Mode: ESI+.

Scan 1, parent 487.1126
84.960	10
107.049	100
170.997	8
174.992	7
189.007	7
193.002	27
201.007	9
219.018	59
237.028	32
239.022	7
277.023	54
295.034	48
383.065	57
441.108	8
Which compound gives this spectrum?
By mass alone: 107.049 C7H7O+. Candidate ion formulas, none certain: C18H23N4O10S+, score 0.19. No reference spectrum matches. RT 1.5 min.

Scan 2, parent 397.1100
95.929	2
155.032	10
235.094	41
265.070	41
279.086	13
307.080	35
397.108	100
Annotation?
Candidate ion formulas, none certain: C16H22NaO10+, score 0.41. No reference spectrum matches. RT 2.1 min.

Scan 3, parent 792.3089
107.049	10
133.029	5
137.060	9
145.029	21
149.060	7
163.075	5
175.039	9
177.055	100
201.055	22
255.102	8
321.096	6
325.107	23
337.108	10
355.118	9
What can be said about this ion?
Ion formula probably C38H50NO17+. This ion alone may not settle the call. (p = 0.72). RT 2.9 min.
Peak assignments: 107.049 C7H7O+; 133.029 C8H5O2+; 137.060 C8H9O2+; 145.029 C9H5O2+; 149.060 C9H9O2+; 163.075 C10H11O2+; 175.039 C10H7O3+; 177.055 C10H9O3+; 201.055 C12H9O3+; 255.102 C16H15O3+; 321.096 C16H17O7+; 325.107 C19H17O5+; 337.108 C20H17O5+; 355.118 C20H19O6+

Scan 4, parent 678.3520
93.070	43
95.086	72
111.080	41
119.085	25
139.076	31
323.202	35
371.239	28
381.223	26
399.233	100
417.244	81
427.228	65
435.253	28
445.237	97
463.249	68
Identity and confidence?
By mass alone: 119.085 C9H11+, 95.086 C7H11+, 93.070 C7H9+. No confident formula. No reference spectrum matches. RT 3.1 min.

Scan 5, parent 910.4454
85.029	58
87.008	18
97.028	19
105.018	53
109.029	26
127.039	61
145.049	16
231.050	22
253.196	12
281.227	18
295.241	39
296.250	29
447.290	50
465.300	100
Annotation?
Ion formula probably C45H68NO18+. (p = 0.69). RT 3.8 min.
Peak assignments: 85.029 C4H5O2+; 87.008 C3H3O3+; 97.028 C5H5O2+; 105.018 C3H5O4+; 109.029 C6H5O2+; 127.039 C6H7O3+; 145.049 C6H9O4+; 231.050 C9H11O7+; 253.196 C19H25+; 281.227 C21H29+; 295.241 C22H31+; 296.250 C22H32+•; 447.290 C30H39O3+; 465.300 C30H41O4+

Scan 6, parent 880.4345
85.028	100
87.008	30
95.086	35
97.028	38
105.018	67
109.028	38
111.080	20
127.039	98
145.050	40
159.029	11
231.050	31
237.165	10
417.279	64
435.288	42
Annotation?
By mass alone: 105.018 C3H5O4+, 95.086 C7H11+, 87.008 C3H3O3+, 85.028 C4H5O2+. No confident formula. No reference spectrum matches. RT 4.6 min.

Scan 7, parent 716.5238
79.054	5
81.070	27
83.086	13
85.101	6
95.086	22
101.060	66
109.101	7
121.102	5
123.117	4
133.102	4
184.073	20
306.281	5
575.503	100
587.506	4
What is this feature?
The ion is C39H75NO8P+. Class: Glycerophospholipids. A better scan would help confirm this. (p = 0.97). RT 5.2 min.
Peak assignments: 79.054 C6H7+; 81.070 C6H9+; 83.086 C6H11+; 85.101 C6H13+; 95.086 C7H11+; 101.060 C5H9O2+; 109.101 C8H13+; 121.102 C9H13+; 184.073 C5H15NO4P+; 306.281 C20H36NO+; 575.503 C37H67O4+; 587.506 C38H67O4+

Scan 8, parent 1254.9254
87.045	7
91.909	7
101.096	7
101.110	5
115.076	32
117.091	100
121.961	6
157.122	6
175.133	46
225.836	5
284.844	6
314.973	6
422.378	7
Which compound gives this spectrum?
[M+NH4]+ of C63H128O22, probably CC(O)COC(C)COC(C)COC(C)COC(C)COC(C)COC(C)COC(C)COC(C)COC(C)COC(C)COC(C)COC(C)COC(C)COC(C)COC(C)COC(C)COC(C)COC(C)COC(C)COC(C)CO. (p = 0.74). RT 5.8 min.
Peak assignments: 87.045 C4H7O2+; 101.096 C6H13O+; 115.076 C6H11O2+; 117.091 C6H13O2+; 157.122 C9H17O2+; 175.133 C9H19O3+; 422.378 C30H48N+
Candidates for C63H128O22 [M+NH4]+, with the chance of each: CC(O)COC(C)COC(C)COC(C)COC(C)COC(C)COC(C)COC(C)COC(C)COC(C)COC(C)COC(C)COC(C)COC(C)COC(C)COC(C)COC(C)COC(C)COC(C)COC(C)COC(C)CO: 0.74; other: 0.26

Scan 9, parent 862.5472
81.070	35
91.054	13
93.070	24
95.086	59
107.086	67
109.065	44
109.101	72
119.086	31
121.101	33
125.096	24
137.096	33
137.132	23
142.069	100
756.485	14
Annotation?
By mass alone: 137.132 C10H17+, 137.096 C9H13O+, 125.096 C8H13O+, 121.101 C9H13+, 119.086 C9H11+, 109.101 C8H13+, 107.086 C8H11+, 95.086 C7H11+, 93.070 C7H9+, 91.054 C7H7+, 81.070 C6H9+. No confident formula. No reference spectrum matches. RT 6.0 min.

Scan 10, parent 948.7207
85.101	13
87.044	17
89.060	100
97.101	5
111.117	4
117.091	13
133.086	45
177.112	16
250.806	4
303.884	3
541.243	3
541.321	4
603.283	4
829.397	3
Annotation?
C48H102NO16+; most likely C48H98O16 as [M+NH4]+. No structure assigned. (p = 0.88). RT 6.1 min.
Peak assignments: 85.101 C6H13+; 87.044 C4H7O2+; 89.060 C4H9O2+; 97.101 C7H13+; 117.091 C6H13O2+; 133.086 C6H13O3+; 177.112 C8H17O4+
Candidates for C48H98O16 [M+NH4]+, with the chance of each: CCCCCCCCCCCCCCCCCCOCCOCCOCCOCCOCCOCCOCCOCCOCCOCCOCCOCCOCCOCCOCCO: 0.48; other: 0.52

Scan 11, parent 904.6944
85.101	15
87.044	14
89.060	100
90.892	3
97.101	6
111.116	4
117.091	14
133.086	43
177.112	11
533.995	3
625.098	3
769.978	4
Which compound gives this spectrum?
C46H98NO15+; most likely C46H94O15 as [M+NH4]+. No structure assigned. Class: Organooxygen compounds. (p = 0.87). RT 6.1 min.
Peak assignments: 85.101 C6H13+; 87.044 C4H7O2+; 89.060 C4H9O2+; 97.101 C7H13+; 111.116 C8H15+; 117.091 C6H13O2+; 133.086 C6H13O3+; 177.112 C8H17O4+
Candidates for C46H94O15 [M+NH4]+, with the chance of each: CCCCCCCCCCCCCCCCCCOCCOCCOCCOCCOCCOCCOCCOCCOCCOCCOCCOCCOCCOCCO: 0.48; other: 0.52

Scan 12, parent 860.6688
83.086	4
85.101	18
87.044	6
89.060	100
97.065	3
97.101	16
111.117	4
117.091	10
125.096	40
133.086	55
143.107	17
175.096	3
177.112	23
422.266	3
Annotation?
[M+NH4]+ of C44H90O14; a weak lead is CCCCCCCCCCCCCCCCCCOCCOCCOCCOCCOCCOCCOCCOCCOCCOCCOCCOCCOCCO or something close to it. Class: Organooxygen compounds. (p = 0.58). RT 6.2 min.
Peak assignments: 83.086 C6H11+; 85.101 C6H13+; 87.044 C4H7O2+; 89.060 C4H9O2+; 97.101 C7H13+; 111.117 C8H15+; 117.091 C6H13O2+; 125.096 C8H13O+; 133.086 C6H13O3+; 143.107 C8H15O2+; 177.112 C8H17O4+
Candidates for C44H90O14 [M+NH4]+, with the chance of each: CCCCCCCCCCCCCCCCCCOCCOCCOCCOCCOCCOCCOCCOCCOCCOCCOCCOCCOCCO: 0.58; other: 0.42

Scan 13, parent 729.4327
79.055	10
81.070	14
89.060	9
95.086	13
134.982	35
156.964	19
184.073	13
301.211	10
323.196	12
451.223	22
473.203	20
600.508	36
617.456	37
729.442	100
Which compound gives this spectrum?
By mass alone: 95.086 C7H11+, 89.060 C4H9O2+, 81.070 C6H9+, 79.055 C6H7+. Possible markers: 89.060 (polyethylene glycol unit). No confident formula. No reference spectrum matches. RT 7.7 min.

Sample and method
Source: Cucumis melo
Acquired on: Q Exactive
Study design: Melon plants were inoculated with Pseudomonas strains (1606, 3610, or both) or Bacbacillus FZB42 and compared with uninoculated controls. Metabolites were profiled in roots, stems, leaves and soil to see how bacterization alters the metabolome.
Sample: material: root; treatment: Pseudomonas 1606 and 3610 together
Study: bacterized plants
